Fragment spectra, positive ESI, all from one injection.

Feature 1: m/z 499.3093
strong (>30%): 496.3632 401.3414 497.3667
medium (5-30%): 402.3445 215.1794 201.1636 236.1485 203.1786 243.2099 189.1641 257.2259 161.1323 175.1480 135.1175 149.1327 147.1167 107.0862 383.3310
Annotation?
The ion is C27H47O6S+. Some main peaks are unassigned, so the spectrum may be mixed. RT 6.1 min.

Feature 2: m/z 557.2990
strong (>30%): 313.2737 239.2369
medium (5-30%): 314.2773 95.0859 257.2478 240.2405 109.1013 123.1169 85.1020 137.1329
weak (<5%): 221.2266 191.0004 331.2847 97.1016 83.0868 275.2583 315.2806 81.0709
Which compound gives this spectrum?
A weak lead: SQMG 16:0, C25H48O11S, [M+H]+. RT 7.2 min.
Fragment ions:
313.2737 C19H37O3+
257.2478 C16H33O2+
239.2369 C16H31O+
221.2266 C16H29+
191.0004 C6H7O5S+
137.1329 C10H17+
123.1169 C9H15+
109.1013 C8H13+
95.0859 C7H11+
85.1020 C6H13+

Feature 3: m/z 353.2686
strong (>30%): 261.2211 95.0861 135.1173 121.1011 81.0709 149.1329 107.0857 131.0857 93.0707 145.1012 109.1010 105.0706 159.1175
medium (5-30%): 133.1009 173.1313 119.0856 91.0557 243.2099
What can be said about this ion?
A weak lead: MG 18:3, C21H36O4, [M+H]+. RT 6.5 min.
Fragment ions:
261.2211 C18H29O+ loss of C3H8O3
159.1175 C12H15+
149.1329 C11H17+
145.1012 C11H13+
135.1173 C10H15+
133.1009 C10H13+
131.0857 C10H11+
121.1011 C9H13+
119.0856 C9H11+
109.1010 C8H13+
107.0857 C8H11+
105.0706 C8H9+
95.0861 C7H11+
93.0707 C7H9+
81.0709 C6H9+

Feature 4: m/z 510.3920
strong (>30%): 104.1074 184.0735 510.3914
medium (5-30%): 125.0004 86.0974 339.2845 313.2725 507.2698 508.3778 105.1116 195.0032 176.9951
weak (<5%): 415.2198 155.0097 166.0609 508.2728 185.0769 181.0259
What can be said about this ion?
Likely the lipid LPC O-18:0 (C26H56NO6P, [M+H]+). RT 7.5 min.
Fragment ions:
510.3914 C26H57NO6P+ precursor
184.0735 C5H15NO4P+
155.0097 C3H8O5P+
125.0004 C2H6O4P+
104.1074 C5H14NO+
86.0974 C5H12N+

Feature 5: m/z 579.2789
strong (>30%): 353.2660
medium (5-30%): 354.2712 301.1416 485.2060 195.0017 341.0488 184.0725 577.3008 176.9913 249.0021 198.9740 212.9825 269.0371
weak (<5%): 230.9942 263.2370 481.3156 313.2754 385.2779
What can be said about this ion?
Likely the lipid SQMG 16:0 (C25H48O11S, [M+Na]+). RT 7.1 min.
Fragment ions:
485.2060 C20H37O11S+ loss of C5H11Na
353.2660 C19H38NaO4+
263.2370 C18H31O+
230.9942 C6H8NaO6S+

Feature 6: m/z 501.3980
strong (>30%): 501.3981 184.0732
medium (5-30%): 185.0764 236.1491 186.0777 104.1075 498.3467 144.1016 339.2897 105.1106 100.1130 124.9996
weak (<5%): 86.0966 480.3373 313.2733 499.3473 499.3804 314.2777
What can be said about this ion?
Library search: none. No confident formula. Low-mass fragments fit 104.1075 C5H14NO+, 86.0966 C5H12N+. RT 6.6 min.

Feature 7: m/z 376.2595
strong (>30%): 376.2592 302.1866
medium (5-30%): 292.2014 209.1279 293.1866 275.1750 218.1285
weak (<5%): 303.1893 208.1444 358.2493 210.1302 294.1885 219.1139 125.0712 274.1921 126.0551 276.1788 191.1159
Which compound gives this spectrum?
Likely CC(C)(C)C(=O)Nc1cc(NC(=O)C(C)(C)C)cc(NC(=O)C(C)(C)C)c1 (C21H33N3O3, [M+H]+). Likely class: Benzene and substituted derivatives. RT 6.1 min.
Structure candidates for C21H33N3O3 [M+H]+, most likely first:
CC(C)(C)C(=O)Nc1cc(NC(=O)C(C)(C)C)cc(NC(=O)C(C)(C)C)c1: 0.71
something else: 0.29
Fragment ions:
376.2592 C21H34N3O3+ precursor
358.2493 C21H32N3O2+ loss of H2O
302.1866 C17H24N3O2+ loss of C4H10O
293.1866 C16H25N2O3+ loss of C5H9N
292.2014 C16H26N3O2+ loss of C5H8O
275.1750 C16H23N2O2+
274.1921 C16H24N3O+
219.1139 C12H15N2O2+
218.1285 C12H16N3O+
209.1279 C11H17N2O2+
208.1444 C11H18N3O+
126.0551 C6H8NO2+
125.0712 C6H9N2O+

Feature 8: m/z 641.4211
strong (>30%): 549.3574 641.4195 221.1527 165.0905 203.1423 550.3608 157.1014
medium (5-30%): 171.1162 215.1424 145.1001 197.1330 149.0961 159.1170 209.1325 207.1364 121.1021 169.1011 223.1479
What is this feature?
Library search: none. No confident formula. Low-mass fragments fit 169.1011 C13H13+, 159.1170 C12H15+, 157.1014 C12H13+, 149.0961 C10H13O+. RT 6.6 min.

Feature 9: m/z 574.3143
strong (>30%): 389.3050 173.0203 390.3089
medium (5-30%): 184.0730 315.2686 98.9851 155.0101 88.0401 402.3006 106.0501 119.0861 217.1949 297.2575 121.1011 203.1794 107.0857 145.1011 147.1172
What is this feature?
A weak lead: LPS 22:4, C28H48NO9P, [M+H]+. RT 6.9 min.
Fragment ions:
402.3006 C25H40NO3+
389.3050 C25H41O3+
315.2686 C22H35O+
297.2575 C22H33+
217.1949 C16H25+
203.1794 C15H23+
184.0730 C5H15NO4P+
173.0203 C3H10O6P+
155.0101 C3H8O5P+
147.1172 C11H15+
145.1011 C11H13+
121.1011 C9H13+
119.0861 C9H11+
107.0857 C8H11+
106.0501 C3H8NO3+
98.9851 H4O4P+
88.0401 C3H6NO2+

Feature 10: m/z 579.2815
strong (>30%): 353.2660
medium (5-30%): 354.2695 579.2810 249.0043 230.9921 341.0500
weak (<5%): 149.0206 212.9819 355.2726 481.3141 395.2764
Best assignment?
Likely the lipid SQMG 16:0 (C25H48O11S, [M+Na]+). RT 7.2 min.
Fragment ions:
579.2810 C25H48NaO11S+ precursor
353.2660 C19H38NaO4+
249.0043 C6H10NaO7S+

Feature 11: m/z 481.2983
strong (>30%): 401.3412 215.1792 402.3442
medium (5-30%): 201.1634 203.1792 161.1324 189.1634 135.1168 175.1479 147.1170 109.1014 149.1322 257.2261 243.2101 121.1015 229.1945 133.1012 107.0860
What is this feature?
Ion C27H45O5S+, likely [M+H-2H2O]+ of C27H48O7S; structure open. Likely class: Steroids and steroid derivatives. RT 6.1 min.
Fragment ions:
401.3412 C27H45O2+ loss of SO3
257.2261 C19H29+
243.2101 C18H27+
229.1945 C17H25+
215.1792 C16H23+
203.1792 C15H23+
201.1634 C15H21+
189.1634 C14H21+
175.1479 C13H19+
161.1324 C12H17+
149.1322 C11H17+
147.1170 C11H15+
135.1168 C10H15+
133.1012 C10H13+
121.1015 C9H13+
109.1014 C8H13+
107.0860 C8H11+

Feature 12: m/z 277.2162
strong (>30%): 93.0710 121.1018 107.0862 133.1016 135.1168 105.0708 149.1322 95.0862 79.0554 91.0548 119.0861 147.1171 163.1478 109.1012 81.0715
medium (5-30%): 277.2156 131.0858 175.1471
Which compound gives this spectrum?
The ion is C18H29O2+. RT 7.3 min.
Fragment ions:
277.2156 C18H29O2+ precursor
163.1478 C12H19+
149.1322 C11H17+
147.1171 C11H15+
135.1168 C10H15+
133.1016 C10H13+
131.0858 C10H11+
121.1018 C9H13+
119.0861 C9H11+
109.1012 C8H13+
107.0862 C8H11+
105.0708 C8H9+
95.0862 C7H11+
91.0548 C7H7+

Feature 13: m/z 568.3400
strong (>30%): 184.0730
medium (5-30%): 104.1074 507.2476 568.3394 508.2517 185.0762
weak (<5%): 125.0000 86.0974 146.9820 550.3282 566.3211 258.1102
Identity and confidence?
Likely the lipid LPC 22:6 (C30H50NO7P, [M+H]+). RT 6.4 min.
Fragment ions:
568.3394 C30H51NO7P+ precursor
184.0730 C5H15NO4P+
125.0000 C2H6O4P+
104.1074 C5H14NO+
86.0974 C5H12N+

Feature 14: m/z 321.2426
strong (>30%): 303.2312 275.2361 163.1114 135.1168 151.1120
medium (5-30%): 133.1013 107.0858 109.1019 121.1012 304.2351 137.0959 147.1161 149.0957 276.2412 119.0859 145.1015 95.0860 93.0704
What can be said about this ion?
Tentatively 12,15-Epoxy-13,14-dimethyloctadeca-12,14,16-trienoic acid, CC=Cc1oc(CCCCCCCCCCC(=O)O)c(C)c1C or a related isomer (C20H32O3, [M+H]+). RT 6.0 min.
Structure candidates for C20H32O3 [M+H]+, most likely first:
12,15-Epoxy-13,14-dimethyloctadeca-12,14,16-trienoic acid, CC=Cc1oc(CCCCCCCCCCC(=O)O)c(C)c1C: 0.56
6-Oxocativic acid, CC1=CC(=O)C2C(C)(C)CCCC2(C)C1CCC(C)CC(=O)O: 0.06
something else: 0.38
Fragment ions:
303.2312 C20H31O2+ loss of H2O
275.2361 C19H31O+ loss of CH2O2
163.1114 C11H15O+
151.1120 C10H15O+
149.0957 C10H13O+
147.1161 C11H15+
145.1015 C11H13+
137.0959 C9H13O+
135.1168 C10H15+
133.1013 C10H13+
121.1012 C9H13+
119.0859 C9H11+
109.1019 C8H13+
107.0858 C8H11+
95.0860 C7H11+
93.0704 C7H9+

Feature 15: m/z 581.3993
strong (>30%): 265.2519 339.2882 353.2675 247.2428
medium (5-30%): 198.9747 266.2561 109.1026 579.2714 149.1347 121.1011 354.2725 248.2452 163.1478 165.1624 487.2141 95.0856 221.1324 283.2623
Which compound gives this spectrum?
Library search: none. No confident formula. Low-mass fragments fit 163.1478 C12H19+, 121.1011 C9H13+, 95.0856 C7H11+. RT 7.4 min.

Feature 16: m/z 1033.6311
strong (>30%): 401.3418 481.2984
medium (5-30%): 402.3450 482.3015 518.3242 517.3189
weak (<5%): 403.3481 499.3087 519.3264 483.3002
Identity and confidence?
Ion formula probably C54H97O14S2+. Likely class: Steroids and steroid derivatives. RT 6.1 min.
Fragment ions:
481.2984 C27H45O5S+
401.3418 C27H45O2+

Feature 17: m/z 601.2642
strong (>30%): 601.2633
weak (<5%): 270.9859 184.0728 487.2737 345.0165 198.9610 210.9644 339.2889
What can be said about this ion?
Ion formula probably C32H41O11+. A better scan would help confirm this. RT 7.2 min.

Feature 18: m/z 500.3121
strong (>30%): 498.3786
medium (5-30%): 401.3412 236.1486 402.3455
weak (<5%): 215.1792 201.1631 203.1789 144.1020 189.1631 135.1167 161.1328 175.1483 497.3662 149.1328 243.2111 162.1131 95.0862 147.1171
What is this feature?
Ion formula probably C27H47O6S+. What was isolated is the M+1 isotope of that ion. RT 6.2 min.

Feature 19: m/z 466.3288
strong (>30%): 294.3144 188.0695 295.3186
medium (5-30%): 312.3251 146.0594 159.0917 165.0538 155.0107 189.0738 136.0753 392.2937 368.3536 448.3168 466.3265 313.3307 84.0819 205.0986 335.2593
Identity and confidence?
Ion C23H49NO6P+, likely [M+H]+ of C23H48NO6P; structure open. RT 7.2 min.

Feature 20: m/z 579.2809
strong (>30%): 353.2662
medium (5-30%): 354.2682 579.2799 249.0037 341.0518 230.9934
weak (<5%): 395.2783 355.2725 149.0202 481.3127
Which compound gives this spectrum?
Likely the lipid SQMG 16:0 (C25H48O11S, [M+Na]+). RT 7.2 min.
Fragment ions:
579.2799 C25H48NaO11S+ precursor
353.2662 C19H38NaO4+
341.0518 C9H18NaO10S+

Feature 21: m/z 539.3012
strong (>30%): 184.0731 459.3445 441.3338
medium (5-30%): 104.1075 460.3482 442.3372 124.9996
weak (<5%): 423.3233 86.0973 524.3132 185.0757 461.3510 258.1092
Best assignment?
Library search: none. No confident formula. Losses from the precursor: SO3 to 459.3445. Low-mass fragments fit 104.1075 C5H14NO+. RT 6.2 min.

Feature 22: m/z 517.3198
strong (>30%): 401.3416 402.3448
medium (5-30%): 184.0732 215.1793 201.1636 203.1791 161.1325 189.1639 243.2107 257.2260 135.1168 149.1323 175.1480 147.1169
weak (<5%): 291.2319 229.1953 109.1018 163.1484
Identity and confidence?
Ion C27H49O7S+, likely [M+H]+ of C27H48O7S; structure open. RT 6.1 min.

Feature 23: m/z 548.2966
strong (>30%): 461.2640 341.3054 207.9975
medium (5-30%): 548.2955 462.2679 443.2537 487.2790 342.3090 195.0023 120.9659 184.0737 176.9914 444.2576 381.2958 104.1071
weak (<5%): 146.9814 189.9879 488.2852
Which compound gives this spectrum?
A weak lead: LPS 18:0, C24H48NO9P, [M+Na]+. RT 7.3 min.
Fragment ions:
548.2955 C24H48NNaO9P+ precursor
487.2790 C23H45NaO7P+ loss of CH3NO2
461.2640 C21H43NaO7P+ loss of C3H5NO2
443.2537 C21H41NaO6P+
341.3054 C21H41O3+
207.9975 C3H8NNaO6P+
195.0023 C3H9NaO6P+
146.9814 C2H5NaO4P+
104.1071 C5H14NO+

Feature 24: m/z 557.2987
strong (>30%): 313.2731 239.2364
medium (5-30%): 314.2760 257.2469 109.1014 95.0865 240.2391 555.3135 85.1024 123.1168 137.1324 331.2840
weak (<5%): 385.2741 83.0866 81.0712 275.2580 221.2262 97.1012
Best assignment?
A weak lead: SQMG 16:0, C25H48O11S, [M+H]+. RT 7.1 min.
Fragment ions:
331.2840 C19H39O4+
313.2731 C19H37O3+
257.2469 C16H33O2+
239.2364 C16H31O+
137.1324 C10H17+
123.1168 C9H15+
109.1014 C8H13+
95.0865 C7H11+

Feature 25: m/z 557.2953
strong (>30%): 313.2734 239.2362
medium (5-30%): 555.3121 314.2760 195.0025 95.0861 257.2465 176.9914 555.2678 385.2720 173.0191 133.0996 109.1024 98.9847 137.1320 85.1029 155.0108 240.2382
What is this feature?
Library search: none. No confident formula. Low-mass fragments fit 137.1320 C10H17+, 95.0861 C7H11+. RT 7.1 min.

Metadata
Species: Kyphosus sandwicensis
Instrument: maXis
Preparation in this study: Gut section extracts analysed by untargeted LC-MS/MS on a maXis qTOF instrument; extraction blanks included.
Sample: setting: farmed; material: gut (foregut or midgut); treatment: Sargassum diet
Project: Kyphosid gut samples from Kona monodiet trials Feb 2020
Accession: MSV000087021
